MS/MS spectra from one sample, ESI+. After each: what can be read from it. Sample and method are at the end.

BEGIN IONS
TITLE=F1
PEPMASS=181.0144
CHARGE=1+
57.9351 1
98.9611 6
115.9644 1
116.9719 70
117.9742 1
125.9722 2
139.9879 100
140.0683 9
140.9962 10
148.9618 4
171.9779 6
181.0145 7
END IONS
Likely inorganic or metal-containing ion. RT 532 s.

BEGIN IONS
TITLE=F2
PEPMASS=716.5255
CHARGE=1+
55.0546 4
57.0702 16 C4H9+
67.0544 17 C5H7+
69.0700 8 C5H9+
71.0856 14 C5H11+
79.0542 3
81.0699 27 C6H9+
83.0855 11 C6H11+
85.1012 10 C6H13+
86.0964 6 C5H12N+
93.0699 5 C7H9+
95.0855 27 C7H11+
97.1012 6 C7H13+
107.0856 3
109.1012 14 C8H13+
121.1012 4 C9H13+
123.1168 9 C9H15+
124.9998 2
133.1012 3
137.1326 3
184.0734 65 C5H15NO4P+
239.2368 5 C16H31O+
263.2371 4
306.2791 5 C20H36NO+
313.2735 3
337.2739 2
575.5034 100 C37H67O4+
576.5065 34
END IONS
Composition C39H75NO8P+; not identified further. Class: Glycerophospholipids. This scan alone may not settle the call. RT 533 s.

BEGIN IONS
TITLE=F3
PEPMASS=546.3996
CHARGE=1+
57.0338 3
57.0701 2
69.9682 4
117.0547 2
159.0653 100 C7H11O4+
160.0685 23
161.0700 2
184.0738 2
246.1916 1
265.2510 2
381.2989 23 C23H41O4+
382.3026 24
383.3079 2
441.3206 2
487.2735 1
546.4011 2 precursor
END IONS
Best ion formula, uncertain: C29H56NO8+. RT 534 s.

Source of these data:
Organism or sample type: Baboon
Instrument: Q Exactive
Study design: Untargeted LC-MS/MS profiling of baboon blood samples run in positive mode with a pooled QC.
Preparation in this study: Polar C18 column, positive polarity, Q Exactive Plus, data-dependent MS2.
Material: blood
Method: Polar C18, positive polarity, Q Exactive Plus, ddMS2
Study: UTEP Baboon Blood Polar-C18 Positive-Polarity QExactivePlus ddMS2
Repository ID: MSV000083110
